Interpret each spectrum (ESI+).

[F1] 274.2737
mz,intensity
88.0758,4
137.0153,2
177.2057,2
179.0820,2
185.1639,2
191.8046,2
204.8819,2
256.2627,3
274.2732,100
The ion is C16H36NO2+. RT = 20.9 min CE 30.

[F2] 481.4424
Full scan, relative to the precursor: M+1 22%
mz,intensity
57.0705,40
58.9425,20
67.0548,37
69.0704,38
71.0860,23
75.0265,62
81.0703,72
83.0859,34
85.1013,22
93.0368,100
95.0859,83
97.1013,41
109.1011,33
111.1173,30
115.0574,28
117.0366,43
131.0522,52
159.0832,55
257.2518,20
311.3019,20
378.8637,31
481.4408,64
Small ions: 111.1173 C8H15+, 109.1011 C8H13+, 97.1013 C7H13+, 95.0859 C7H11+, 85.1013 C6H13+, 83.0859 C6H11+, 81.0703 C6H9+, 71.0860 C5H11+, 69.0704 C5H9+, 67.0548 C5H7+. Tentative formulas, best first: C31H61OS+ (78% of fragment height). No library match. RT = 20.9 min CE 30.

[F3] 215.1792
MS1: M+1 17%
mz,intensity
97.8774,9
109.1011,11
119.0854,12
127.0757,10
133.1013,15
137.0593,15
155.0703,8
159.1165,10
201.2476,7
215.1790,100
Tentative composition C16H23+. This spectrum alone may not be enough to confirm it. RT = 20.9 min CE 30.

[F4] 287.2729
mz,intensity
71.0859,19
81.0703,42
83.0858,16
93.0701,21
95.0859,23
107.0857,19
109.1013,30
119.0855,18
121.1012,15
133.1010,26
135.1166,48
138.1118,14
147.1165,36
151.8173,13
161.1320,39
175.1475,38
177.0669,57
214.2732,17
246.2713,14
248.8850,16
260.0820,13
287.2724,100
Tentative composition C21H35+. (p = 0.77). RT = 20.9 min CE 30.
Possible structures for C21H34 [M+H]+ (probability): 17% CCC1(C)CCCC2(C)C3CCC(C(C)C)=CC3=CCC12; 13% CCC1CCC2C3CC=C4CCCCC4(C)C3CCC12C; 70% other
Fragment ions: m/z 71.0859 C5H11+; m/z 81.0703 C6H9+; m/z 83.0858 C6H11+; m/z 93.0701 C7H9+; m/z 95.0859 C7H11+; m/z 107.0857 C8H11+; m/z 109.1013 C8H13+; m/z 119.0855 C9H11+; m/z 121.1012 C9H13+; m/z 133.1010 C10H13+; m/z 135.1166 C10H15+; m/z 147.1165 C11H15+; m/z 161.1320 C12H17+; m/z 175.1475 C13H19+; m/z 287.2724 C21H35+ precursor

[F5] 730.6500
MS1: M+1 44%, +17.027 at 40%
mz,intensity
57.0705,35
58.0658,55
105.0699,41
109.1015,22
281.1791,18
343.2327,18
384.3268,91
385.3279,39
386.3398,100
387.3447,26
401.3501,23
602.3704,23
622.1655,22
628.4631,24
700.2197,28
Small ions: 109.1015 C8H13+, 105.0699 C8H9+. No formula scored well. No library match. RT = 20.9 min CE 30.

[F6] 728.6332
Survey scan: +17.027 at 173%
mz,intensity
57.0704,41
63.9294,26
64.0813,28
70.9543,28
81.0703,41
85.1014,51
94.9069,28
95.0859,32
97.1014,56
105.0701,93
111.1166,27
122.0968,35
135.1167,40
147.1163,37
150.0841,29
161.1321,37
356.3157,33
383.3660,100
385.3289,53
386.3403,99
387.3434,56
Tentative composition C50H82NO2+. (p = 0.70). RT = 20.9 min CE 30.
Fragment ions: m/z 57.0704 C4H9+; m/z 81.0703 C6H9+; m/z 85.1014 C6H13+; m/z 95.0859 C7H11+; m/z 97.1014 C7H13+; m/z 105.0701 C8H9+; m/z 111.1166 C8H15+; m/z 135.1167 C10H15+; m/z 147.1163 C11H15+; m/z 161.1321 C12H17+

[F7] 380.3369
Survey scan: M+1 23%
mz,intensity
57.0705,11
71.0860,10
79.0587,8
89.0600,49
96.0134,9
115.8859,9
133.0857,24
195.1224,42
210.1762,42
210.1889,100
Tentative composition C20H46NO5+. Much of the strong signal is not assigned to this ion. RT = 20.9 min CE 30.

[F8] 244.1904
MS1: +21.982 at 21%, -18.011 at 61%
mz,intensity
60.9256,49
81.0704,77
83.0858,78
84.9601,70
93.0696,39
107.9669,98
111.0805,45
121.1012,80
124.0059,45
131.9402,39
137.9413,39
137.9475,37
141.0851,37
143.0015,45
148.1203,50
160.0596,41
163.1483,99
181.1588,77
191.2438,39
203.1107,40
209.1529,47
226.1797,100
The ion is C13H26NO3+. RT = 20.9 min CE 30.

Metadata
Mass spectrometer: Thermo Q Exactive HF-X Orbitrap
Run type: pooled QC
Method: reversed phase C30, polarity switching
This injection: sample source: Plasma VLDL Fraction; sec fraction: QC Pool; chromatography: Reversed phase; Thermo Accucore C30 (150 x 2.1 mm, 2.6 µm)
Data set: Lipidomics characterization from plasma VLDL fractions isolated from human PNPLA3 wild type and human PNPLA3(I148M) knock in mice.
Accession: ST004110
